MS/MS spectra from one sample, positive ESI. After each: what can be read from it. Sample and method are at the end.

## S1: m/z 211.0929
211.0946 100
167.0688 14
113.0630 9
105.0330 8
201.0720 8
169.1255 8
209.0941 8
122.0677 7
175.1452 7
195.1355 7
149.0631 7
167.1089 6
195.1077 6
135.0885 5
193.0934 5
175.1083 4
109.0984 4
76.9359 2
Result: Best ion formula, uncertain: C9H16NaO4+. This scan alone may not settle the call. Eluted at 3.1 min.

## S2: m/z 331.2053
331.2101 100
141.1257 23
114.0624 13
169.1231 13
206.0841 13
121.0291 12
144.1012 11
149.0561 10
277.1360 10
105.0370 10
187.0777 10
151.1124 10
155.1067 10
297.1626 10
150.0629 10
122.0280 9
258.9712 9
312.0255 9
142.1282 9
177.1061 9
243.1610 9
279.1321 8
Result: Best ion formula, uncertain: C15H32NaO6+. This ion alone may not settle the call. Eluted at 3.3 min.

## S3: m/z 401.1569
211.0931 100 C9H16NaO4+ (C11H10O3 lost)
383.1538 20
259.0583 19
401.1621 19 precursor
212.0969 18
181.0476 13
323.1300 12 C20H19O4+ (H7NaO3 lost)
251.0624 12
151.0440 11
311.0662 11
373.1777 11
308.1053 11
312.1384 11
148.1188 10
267.0974 10 C15H16NaO3+ (C5H10O4 lost)
330.1013 10
280.0714 9
399.2555 9
206.0900 9
266.0894 9
289.1523 9
337.1507 9
Result: Best ion formula, uncertain: C20H26NaO7+. Eluted at 3.1 min.
Chance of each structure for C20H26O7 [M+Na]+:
Hamigeromycin G, COc1cc(O)c2c(c1OC)C=CCCC(=O)C(O)CCCC(C)OC2=O, p=0.14
something else, p=0.86

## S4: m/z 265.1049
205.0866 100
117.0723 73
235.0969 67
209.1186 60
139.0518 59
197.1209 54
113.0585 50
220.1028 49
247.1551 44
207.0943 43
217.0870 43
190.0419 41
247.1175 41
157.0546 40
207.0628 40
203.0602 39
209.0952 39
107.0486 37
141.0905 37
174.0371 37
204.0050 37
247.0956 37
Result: Best ion formula, uncertain: C14H17O5+. This scan alone may not settle the call. Eluted at 3.1 min.

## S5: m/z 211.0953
149.0598 100 C9H9O2+ (C2H6O2 lost)
105.0339 42 C7H5O+ benzoyl
150.0628 11
211.0950 6 precursor
106.0367 5
89.0568 4
Result: Likely 2-(2-Hydroxyethoxy)ethyl benzoate, O=C(OCCOCCO)c1ccccc1 (C11H14O4, [M+H]+). Eluted at 3.3 min.
Chance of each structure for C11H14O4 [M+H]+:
2-(2-Hydroxyethoxy)ethyl benzoate, O=C(OCCOCCO)c1ccccc1, p=0.75
something else, p=0.25

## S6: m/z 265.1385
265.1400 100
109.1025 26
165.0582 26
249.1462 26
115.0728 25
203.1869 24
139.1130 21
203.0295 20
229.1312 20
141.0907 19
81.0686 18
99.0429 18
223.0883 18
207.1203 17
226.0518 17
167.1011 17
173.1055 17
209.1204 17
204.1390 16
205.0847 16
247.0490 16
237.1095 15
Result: Mass differences fit C2H4 to 237.1095. Small ions: 109.1025 C8H13+. Formula: undetermined. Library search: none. Eluted at 3.2 min.

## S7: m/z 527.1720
181.0489 100 C9H9O4+
185.0795 22 C9H13O4+
182.0530 21
343.1034 21 C15H19O9+ (C9H12O4 lost)
199.0584 18 C9H11O5+
325.0862 13
186.0867 6
200.0657 5
344.1077 4
291.0719 4
412.1444 3
225.1080 3
275.0905 3
Result: Tentatively COc1cc(C(=O)OCC2OC(Oc3cc(OC)c(OC)c(OC)c3)C(O)C(O)C2O)cc(OC)c1O or a related isomer (C24H30O13, [M+H]+). Eluted at 3.3 min.
Chance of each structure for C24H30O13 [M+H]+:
COc1cc(C(=O)OCC2OC(Oc3cc(OC)c(OC)c(OC)c3)C(O)C(O)C2O)cc(OC)c1O, p=0.12
COc1cc(OC)c(OC2OC(COC(=O)c3cc(OC)c(O)c(OC)c3)C(O)C(O)C2O)c(OC)c1 (in silico), p=0.04
something else, p=0.84

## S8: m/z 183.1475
156.1381 100 C9H18NO+ (HCN lost)
183.1487 89 precursor
127.1133 27 C8H15O+ (C2H4N2 lost)
137.0957 26 C9H13O+ (CH6N2 lost)
157.1437 22
123.0433 21
100.0738 17 C5H10NO+ (C5H9N lost)
166.0936 14
159.9723 13
85.0650 12 C5H9O+ (C5H10N2 lost)
167.1038 11
95.0509 11 C6H7O+ (C4H12N2 lost)
140.0445 10
155.0721 10
149.0753 9
149.1288 9
117.0617 9
156.1103 9
141.9554 9
109.0984 8
177.9792 8
164.9969 7
Result: C10H19N2O+; most likely C10H18N2O as [M+H]+. No structure assigned. This scan alone may not settle the call. Eluted at 3.2 min.

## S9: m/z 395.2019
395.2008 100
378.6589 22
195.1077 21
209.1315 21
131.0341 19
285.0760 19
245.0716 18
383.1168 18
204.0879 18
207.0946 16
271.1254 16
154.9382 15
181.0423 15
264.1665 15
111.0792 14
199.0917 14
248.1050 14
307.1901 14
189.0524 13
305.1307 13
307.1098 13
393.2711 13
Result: Best ion formula, uncertain: C19H32NaO7+. This ion alone may not settle the call. Much of the strong signal is not assigned to this ion. Eluted at 3.1 min.

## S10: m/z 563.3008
293.1469 100
294.1518 25
104.1126 16
267.1627 13 C16H19N4+
325.1380 12
153.0158 11
169.0609 11
416.1046 11
332.1708 11
426.1045 11
268.1792 10
184.0641 10
449.1491 10
521.0054 10
545.2084 10
394.1685 10
561.2018 10
276.1117 9
281.1458 9
447.0623 9
179.0756 9 C4H11N4O4+
228.0957 9
Result: Best ion formula, uncertain: C26H44N4NaO8+. This ion alone may not settle the call. Eluted at 3.2 min.

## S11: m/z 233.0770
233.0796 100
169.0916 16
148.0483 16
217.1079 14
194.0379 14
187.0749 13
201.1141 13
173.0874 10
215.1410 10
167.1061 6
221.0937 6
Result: Best ion formula, uncertain: C11H14NaO4+. This ion alone may not settle the call. Eluted at 3.3 min.

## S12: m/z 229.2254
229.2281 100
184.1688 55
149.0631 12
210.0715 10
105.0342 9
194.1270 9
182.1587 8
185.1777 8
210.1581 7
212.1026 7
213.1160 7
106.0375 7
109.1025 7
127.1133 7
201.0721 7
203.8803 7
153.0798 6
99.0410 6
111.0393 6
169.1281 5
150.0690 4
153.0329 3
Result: The ion is C13H29N2O+. This scan alone may not settle the call. Eluted at 3.3 min.

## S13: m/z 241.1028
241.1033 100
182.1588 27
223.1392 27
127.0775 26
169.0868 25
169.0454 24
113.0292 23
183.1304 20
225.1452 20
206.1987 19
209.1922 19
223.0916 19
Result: Best ion formula, uncertain: C10H18NaO5+. This ion alone may not settle the call. Eluted at 3.2 min.

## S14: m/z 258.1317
111.0806 100 C7H11O+ (C5H9NO4 lost)
130.0497 25 C5H8NO3+ (C7H12O2 lost)
258.1357 17 precursor
112.0822 16
148.0585 12
130.0325 9
155.0845 9
99.0370 9
102.0562 9 C4H8NO2+ (C8H12O3 lost)
177.0930 9 C11H13O2+ (CH7NO3 lost)
161.1290 8
167.1115 8
239.0516 8
207.1176 8
194.1603 7
207.1411 7
225.1474 7
241.0157 7
239.0824 7
145.0663 7 C10H9O+ (C2H11NO4 lost)
163.0712 7
149.0947 6 C10H13O+ (C2H7NO4 lost)
Result: C12H20NO5+; most likely C12H19NO5 as [M+H]+. No structure assigned. This scan alone may not settle the call. Eluted at 3.1 min.

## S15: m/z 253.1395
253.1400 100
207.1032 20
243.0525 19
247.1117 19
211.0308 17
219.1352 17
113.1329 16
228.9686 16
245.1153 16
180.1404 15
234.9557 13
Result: Best ion formula, uncertain: C12H22NaO4+. This scan alone may not settle the call. Eluted at 3.1 min.

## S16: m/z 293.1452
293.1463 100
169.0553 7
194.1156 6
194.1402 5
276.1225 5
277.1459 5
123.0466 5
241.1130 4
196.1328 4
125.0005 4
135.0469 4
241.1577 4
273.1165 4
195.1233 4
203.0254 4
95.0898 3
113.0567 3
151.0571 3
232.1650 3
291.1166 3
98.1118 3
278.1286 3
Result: The ion is C13H22N2NaO4+. This ion alone may not settle the call. Eluted at 3.2 min.

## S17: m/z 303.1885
303.1897 100 precursor
130.0495 50 C5H8NO3+ (C9H19NO2 lost)
285.1798 44 C14H25N2O4+ (H2O lost)
113.0578 25
147.0749 25 C5H11N2O3+ (C9H16O2 lost)
267.1610 25
127.0775 24
209.1181 20 C12H17O3+ (C2H10N2O2 lost)
268.1533 17 C14H22NO4+ (H2O + NH3 lost)
139.1132 15 C9H15O+ (C5H12N2O4 lost)
149.0973 14 C10H13O+ (C4H14N2O4 lost)
156.1374 14 C9H18NO+ (C5H9NO4 lost)
203.1077 13 C13H15O2+ (CH12N2O3 lost)
102.0583 13
249.1522 12
99.0450 12 C5H7O2+
97.0730 12
129.0652 11 C5H9N2O2+ (C9H18O3 lost)
131.0821 11 C5H11N2O2+ (C9H16O3 lost)
123.0775 10 C3H11N2O3+ (C11H16O2 lost)
267.2050 10
137.0562 10 C3H9N2O4+ (C11H18O lost)
Result: C14H27N2O5+; most likely C14H26N2O5 as [M+H]+. No structure assigned. This scan alone may not settle the call. Eluted at 3.2 min.

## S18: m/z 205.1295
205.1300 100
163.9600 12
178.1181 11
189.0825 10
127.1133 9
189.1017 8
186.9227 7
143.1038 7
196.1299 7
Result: Best ion formula, uncertain: C10H18N2NaO+. This scan alone may not settle the call. Eluted at 3.3 min.

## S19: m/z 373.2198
211.1693 100 C13H23O2+ (C6H10O5 lost)
193.1591 32 C13H21O+ (C6H12O6 lost)
135.1159 21 C10H15+
175.1472 20 C13H19+ (C6H14O7 lost)
137.0965 18 C9H13O+
109.1035 18
290.9329 13
193.0796 12
212.1723 12
120.0933 12
153.1339 12
111.0821 12 C7H11O+
119.0850 12 C9H11+
223.1301 11
371.2243 11
373.2214 11 precursor
95.0975 10
109.0899 10
121.1015 10 C9H13+
202.1239 10
240.1413 10
355.2162 10
Result: C19H33O7+; most likely C19H32O7 as [M+H]+. No structure assigned. Eluted at 3.1 min.

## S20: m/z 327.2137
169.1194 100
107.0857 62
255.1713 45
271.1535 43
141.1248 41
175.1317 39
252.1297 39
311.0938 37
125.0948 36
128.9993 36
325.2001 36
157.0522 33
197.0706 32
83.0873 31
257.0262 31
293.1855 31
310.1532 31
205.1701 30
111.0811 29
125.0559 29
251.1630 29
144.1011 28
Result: Best ion formula, uncertain: C18H31O5+. This scan alone may not settle the call. Much of the strong signal is not assigned to this ion. Eluted at 3.4 min.

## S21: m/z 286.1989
286.2016 100 precursor
184.1698 53 C11H22NO+ (C4H6O3 lost)
185.1709 12
227.1299 11 C12H19O4+ (C3H9N lost)
85.0294 10 C4H5O2+
113.0581 5 C6H9O2+ (C9H19NO2 lost)
97.0690 4
228.1240 4 C11H18NO4+ (C4H10 lost)
215.1763 3
125.0872 2
211.0741 2
99.0428 2 C5H7O2+ (C10H21NO2 lost)
251.1712 2
155.1117 2
97.1028 2 C7H13+ (C8H15NO4 lost)
161.0936 2
263.0670 2
199.1085 2
251.1412 2
107.0439 2
253.0842 2
249.1726 2
Result: Best ion formula, uncertain: C15H28NO4+. This scan alone may not settle the call. Eluted at 3.2 min.

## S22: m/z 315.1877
133.0654 100 C9H9O+ (C6H18N2O4 lost)
315.1892 56 precursor
129.0667 43 C5H9N2O2+ (C10H18O3 lost)
107.0506 41 C7H7O+
169.1211 35 C10H17O2+ (C5H10N2O3 lost)
150.0641 31
297.1513 26
130.0496 25 C5H8NO3+ (C10H19NO2 lost)
280.1545 23 C15H22NO4+ (H2O + NH3 lost)
177.0891 21 C6H13N2O4+ (C9H14O lost)
105.0411 20
141.1313 20
166.1937 20
255.1081 20
270.1688 20 C14H24NO4+ (CH3NO lost)
182.0996 20
166.0885 19
142.1335 18
143.1086 18 C8H15O2+ (C7H12N2O3 lost)
186.1450 17
134.0651 17
191.1029 17 C7H15N2O4+ (C8H12O lost)
Result: Best ion formula, uncertain: C15H27N2O5+. This scan alone may not settle the call. Eluted at 3.3 min.

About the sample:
Species: Homo sapiens
Acquired on: maXis
Clinical group: healthy
Method: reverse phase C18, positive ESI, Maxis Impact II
Time: Week 3
Material: skin swab, armpit
Dataset: Lululemon clothes study
Accession: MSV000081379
